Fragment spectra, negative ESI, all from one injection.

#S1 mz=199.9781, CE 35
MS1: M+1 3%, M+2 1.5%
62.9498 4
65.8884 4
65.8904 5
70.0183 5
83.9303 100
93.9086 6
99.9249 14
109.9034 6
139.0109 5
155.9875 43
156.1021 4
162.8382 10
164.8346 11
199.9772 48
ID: Likely inorganic or metal-containing ion. Estimated probability 0.80. Observed at 5.4 min.

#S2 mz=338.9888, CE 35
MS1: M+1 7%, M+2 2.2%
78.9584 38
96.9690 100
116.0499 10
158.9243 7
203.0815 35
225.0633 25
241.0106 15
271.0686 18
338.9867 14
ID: C6H13O12P2-; most likely C6H14O12P2 as [M-H]-. No structure assigned. Likely class: Organooxygen compounds. This scan alone may not settle the call. Estimated probability 0.93. Observed at 5.5 min.
Ranked candidates for C6H14O12P2 [M-H]-: Fructose 2,6-bisphosphate, O=P(O)(O)OCC1OC(CO)(OP(=O)(O)O)C(O)C1O: 0.29 | 1,6-di-O-phosphono-fructose, O=C(COP(=O)(O)O)C(O)C(O)C(O)COP(=O)(O)O: 0.16 | Fosfructose, O=P(O)(O)OCC1OC(O)(COP(=O)(O)O)C(O)C1O: 0.14 | O=C(C(CO)OP(=O)(O)O)C(O)C(O)COP(=O)(O)O: 0.06 | O=P(O)(O)OCC1OC(O)C(O)C(OP(=O)(O)O)C1O: 0.06 | not listed: 0.29
Peak assignments: m/z 78.9584 O3P- | m/z 96.9690 H2O4P- | m/z 241.0106 C6H10O8P- (H3PO4 lost) | m/z 338.9867 C6H13O12P2- precursor

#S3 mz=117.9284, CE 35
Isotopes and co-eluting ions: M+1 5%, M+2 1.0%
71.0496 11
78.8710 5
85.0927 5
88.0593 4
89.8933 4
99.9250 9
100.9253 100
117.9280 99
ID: Likely inorganic or metal-containing ion. This scan alone may not settle the call. Estimated probability 0.78. Observed at 5.5 min.

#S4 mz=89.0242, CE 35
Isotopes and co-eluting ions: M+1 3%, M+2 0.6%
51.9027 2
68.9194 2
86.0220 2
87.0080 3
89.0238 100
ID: Best ion formula, uncertain: C3H5O3-. Observed at 5.5 min.

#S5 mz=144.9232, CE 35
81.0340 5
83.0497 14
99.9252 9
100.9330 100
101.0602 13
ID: Likely inorganic or metal-containing ion. Estimated probability 0.80. The spectrum may be mixed. Observed at 5.5 min.

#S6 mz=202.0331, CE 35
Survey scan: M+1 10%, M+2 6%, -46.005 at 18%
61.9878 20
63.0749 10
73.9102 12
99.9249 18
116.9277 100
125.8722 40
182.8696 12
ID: Likely inorganic or metal-containing ion. Estimated probability 0.65. Observed at 5.5 min.

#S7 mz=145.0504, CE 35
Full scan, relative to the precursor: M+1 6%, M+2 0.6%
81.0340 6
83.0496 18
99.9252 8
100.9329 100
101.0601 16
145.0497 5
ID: Ion formula C6H9O4-; adduct and structure open. Some main peaks are unassigned, so the spectrum may be mixed. Observed at 5.5 min.

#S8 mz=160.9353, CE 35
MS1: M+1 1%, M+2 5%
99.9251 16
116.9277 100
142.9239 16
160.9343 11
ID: Likely inorganic or metal-containing ion. Estimated probability 0.80. Observed at 5.5 min.

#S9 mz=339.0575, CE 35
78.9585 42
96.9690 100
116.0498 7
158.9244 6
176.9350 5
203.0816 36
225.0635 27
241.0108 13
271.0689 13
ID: Likely inorganic or metal-containing ion. This scan alone may not settle the call. Estimated probability 0.78. The spectrum may be mixed. Observed at 5.5 min.

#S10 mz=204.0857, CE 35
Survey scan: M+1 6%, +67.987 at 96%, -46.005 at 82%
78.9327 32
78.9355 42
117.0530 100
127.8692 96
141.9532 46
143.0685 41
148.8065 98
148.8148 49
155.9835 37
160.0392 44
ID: Best ion formula, uncertain: C11H11N2O2-. What was isolated is the M+1 isotope of that ion. Observed at 5.6 min.

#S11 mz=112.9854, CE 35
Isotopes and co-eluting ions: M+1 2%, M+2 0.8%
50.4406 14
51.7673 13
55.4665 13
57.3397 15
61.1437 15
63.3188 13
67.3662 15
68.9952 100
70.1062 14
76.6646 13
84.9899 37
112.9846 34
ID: Ion formula C2F3O2-; adduct and structure open. Estimated probability 0.97. Observed at 5.6 min.
Peak assignments: m/z 68.9952 CF3- (CO2 lost) | m/z 84.9899 CF3O- (CO lost) | m/z 112.9846 C2F3O2- precursor

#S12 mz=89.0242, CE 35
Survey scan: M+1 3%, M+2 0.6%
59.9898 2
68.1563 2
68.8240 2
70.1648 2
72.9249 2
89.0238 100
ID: Ion formula C3H5O3-; adduct and structure open. This scan alone may not settle the call. Observed at 5.6 min.

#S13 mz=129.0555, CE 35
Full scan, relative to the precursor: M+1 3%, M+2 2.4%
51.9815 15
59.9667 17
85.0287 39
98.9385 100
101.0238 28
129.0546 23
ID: Ion formula C6H9O3-; adduct and structure open. This scan alone may not settle the call. Some main peaks are unassigned, so the spectrum may be mixed. Observed at 5.6 min.

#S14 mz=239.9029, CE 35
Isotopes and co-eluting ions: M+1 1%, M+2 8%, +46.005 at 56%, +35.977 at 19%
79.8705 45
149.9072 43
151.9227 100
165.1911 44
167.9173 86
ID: Likely inorganic or metal-containing ion. Estimated probability 0.65. Observed at 5.6 min.

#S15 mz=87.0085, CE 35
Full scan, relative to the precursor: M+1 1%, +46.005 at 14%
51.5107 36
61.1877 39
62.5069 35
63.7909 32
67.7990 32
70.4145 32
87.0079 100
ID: Best ion formula, uncertain: C3H3O3-. Possibly formed in the source. Some main peaks are unassigned, so the spectrum may be mixed. Observed at 5.6 min.

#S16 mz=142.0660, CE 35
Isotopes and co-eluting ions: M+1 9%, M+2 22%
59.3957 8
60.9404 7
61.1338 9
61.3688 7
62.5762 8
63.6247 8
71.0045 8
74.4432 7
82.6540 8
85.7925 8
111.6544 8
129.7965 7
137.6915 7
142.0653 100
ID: Best ion formula, uncertain: C10H8N-. This scan alone may not settle the call. Observed at 5.6 min.

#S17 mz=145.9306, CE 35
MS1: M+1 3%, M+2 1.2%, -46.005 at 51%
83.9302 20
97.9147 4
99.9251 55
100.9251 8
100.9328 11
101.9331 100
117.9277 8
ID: Likely inorganic or metal-containing ion. Estimated probability 0.80. Observed at 5.6 min.

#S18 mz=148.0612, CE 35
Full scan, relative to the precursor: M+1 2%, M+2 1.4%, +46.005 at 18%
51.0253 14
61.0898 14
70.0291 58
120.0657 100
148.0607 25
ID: Ion formula C5H10NO4-; adduct and structure open. This scan alone may not settle the call. Estimated probability 0.92. Observed at 5.6 min.
Peak assignments: m/z 70.0291 C3H4NO- (C2H6O3 lost) | m/z 120.0657 C4H10NO3- (CO lost) | m/z 148.0607 C5H10NO4- precursor

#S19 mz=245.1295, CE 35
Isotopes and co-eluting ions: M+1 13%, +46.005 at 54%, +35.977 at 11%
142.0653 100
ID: Likely Hypaphorine, C[N+](C)(C)C(Cc1c[nH]c2ccccc12)C(=O)O (C14H18N2O2, [M-H]-). This scan alone may not settle the call. Estimated probability 0.73. Observed at 5.6 min.
Ranked candidates: Hypaphorine, C[N+](C)(C)C(Cc1c[nH]c2ccccc12)C(=O)O as [M-H]-: 0.73 | 3-(1H-indol-3-yl)-2-(propylamino)propanoic acid, CCCNC(Cc1c[nH]c2ccccc12)C(=O)O as [M-H]-: 0.08 | not listed: 0.19
Peak assignments: m/z 142.0653 C10H8N-

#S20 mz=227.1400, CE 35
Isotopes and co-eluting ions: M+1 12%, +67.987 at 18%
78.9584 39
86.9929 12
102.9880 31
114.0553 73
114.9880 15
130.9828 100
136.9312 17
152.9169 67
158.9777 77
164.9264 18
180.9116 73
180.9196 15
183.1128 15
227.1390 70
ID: Best ion formula, uncertain: C11H19N2O3-. Some main peaks are unassigned, so the spectrum may be mixed. Observed at 5.6 min.

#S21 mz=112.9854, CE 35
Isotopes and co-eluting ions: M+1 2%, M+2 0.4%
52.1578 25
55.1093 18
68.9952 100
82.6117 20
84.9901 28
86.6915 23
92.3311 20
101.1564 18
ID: Ion formula C2F3O2-; adduct and structure open. Estimated probability 0.97. Observed at 5.6 min.
Peak assignments: m/z 68.9952 CF3- (CO2 lost) | m/z 84.9901 CF3O- (CO lost)

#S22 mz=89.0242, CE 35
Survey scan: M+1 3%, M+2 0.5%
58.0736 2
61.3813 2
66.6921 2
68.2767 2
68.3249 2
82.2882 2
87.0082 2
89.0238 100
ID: Best ion formula, uncertain: C3H5O3-. This scan alone may not settle the call. Observed at 5.6 min.

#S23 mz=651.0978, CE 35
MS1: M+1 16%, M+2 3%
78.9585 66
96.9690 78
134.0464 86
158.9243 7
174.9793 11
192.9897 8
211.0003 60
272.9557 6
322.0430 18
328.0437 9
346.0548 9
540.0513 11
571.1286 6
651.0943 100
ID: C19H25N8O14P2-; most likely C19H26N8O14P2 as [M-H]-. No structure assigned. Likely class: Pyrimidine nucleotides. Estimated probability 0.99. Observed at 5.7 min.
Ranked candidates for C19H26N8O14P2 [M-H]-: Nc1ccn(C2OC(COP(=O)(O)OC3C(CO)OC(n4cnc5c(N)ncnc54)C3O)C(OP(=O)(O)O)C2O)c(=O)n1: 0.17 | Nc1ccn(C2OC(COP(=O)(O)OC3C(COP(=O)(O)O)OC(n4cnc5c(N)ncnc54)C3O)C(O)C2O)c(=O)n1: 0.06 | Nc1ccn(C2OC(CO)C(OP(=O)(O)OCC3OC(n4cnc5c(N)ncnc54)C(O)C3OP(=O)(O)O)C2O)c(=O)n1 (in silico): 0.05 | Nc1ccn(C2OC(COP(=O)(O)OC3C(CO)OC(n4cnc5c(N)ncnc54)C3OP(=O)(O)O)C(O)C2O)c(=O)n1: 0.04 | not listed: 0.68
Peak assignments: m/z 78.9585 O3P- | m/z 96.9690 H2O4P- | m/z 134.0464 C5H4N5- | m/z 174.9793 C5H4O5P- | m/z 192.9897 C5H6O6P- | m/z 211.0003 C5H8O7P- | m/z 540.0513 C15H20N5O13P2- | m/z 571.1286 C19H24N8O11P- (HPO3 lost) | m/z 651.0943 C19H25N8O14P2- precursor

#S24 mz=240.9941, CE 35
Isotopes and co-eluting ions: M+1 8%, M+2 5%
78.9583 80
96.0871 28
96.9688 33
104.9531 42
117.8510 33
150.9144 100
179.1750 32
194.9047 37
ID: Likely inorganic or metal-containing ion. Estimated probability 0.80. Observed at 5.7 min.

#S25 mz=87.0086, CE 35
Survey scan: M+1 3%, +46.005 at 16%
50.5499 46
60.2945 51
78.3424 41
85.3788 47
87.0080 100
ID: Ion formula C3H3O3-; adduct and structure open. Possibly formed in the source. Some main peaks are unassigned, so the spectrum may be mixed. Observed at 5.7 min.

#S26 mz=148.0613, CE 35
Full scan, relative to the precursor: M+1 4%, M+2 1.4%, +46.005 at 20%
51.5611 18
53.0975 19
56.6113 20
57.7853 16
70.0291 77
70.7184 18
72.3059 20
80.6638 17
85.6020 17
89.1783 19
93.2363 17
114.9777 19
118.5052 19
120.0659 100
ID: Ion formula C5H10NO4-; adduct and structure open. This scan alone may not settle the call. Some main peaks are unassigned, so the spectrum may be mixed. Observed at 5.7 min.

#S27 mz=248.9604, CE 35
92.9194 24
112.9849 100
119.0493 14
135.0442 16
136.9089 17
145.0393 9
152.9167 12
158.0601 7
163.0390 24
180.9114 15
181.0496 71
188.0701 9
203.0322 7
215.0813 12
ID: Likely inorganic or metal-containing ion. Estimated probability 0.80. The spectrum may be mixed. Observed at 5.7 min.

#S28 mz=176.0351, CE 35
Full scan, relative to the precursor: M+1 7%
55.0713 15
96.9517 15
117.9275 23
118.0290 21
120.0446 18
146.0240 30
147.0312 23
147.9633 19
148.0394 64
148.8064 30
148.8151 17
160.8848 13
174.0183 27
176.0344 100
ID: Best ion formula, uncertain: C9H6NO3-. Observed at 5.7 min.

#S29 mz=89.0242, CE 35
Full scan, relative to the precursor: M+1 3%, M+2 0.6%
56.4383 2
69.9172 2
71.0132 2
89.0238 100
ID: Ion formula C3H5O3-; adduct and structure open. This scan alone may not settle the call. Observed at 5.7 min.

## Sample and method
Organism or sample type: Homo sapiens
MS platform: Thermo Fusion Tribrid Orbitrap
Preparation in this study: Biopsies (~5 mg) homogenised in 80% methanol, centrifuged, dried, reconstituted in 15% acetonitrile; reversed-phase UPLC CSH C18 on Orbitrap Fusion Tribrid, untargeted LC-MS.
This injection: treatment: before FMT-AID; material: colon biopsy; clinical group: ulcerative colitis; chromatography: Reversed phase; ACQUITY UPLC CSH C18 (100 x 1 mm, 1.7 um); sample source: Biopsy
Study: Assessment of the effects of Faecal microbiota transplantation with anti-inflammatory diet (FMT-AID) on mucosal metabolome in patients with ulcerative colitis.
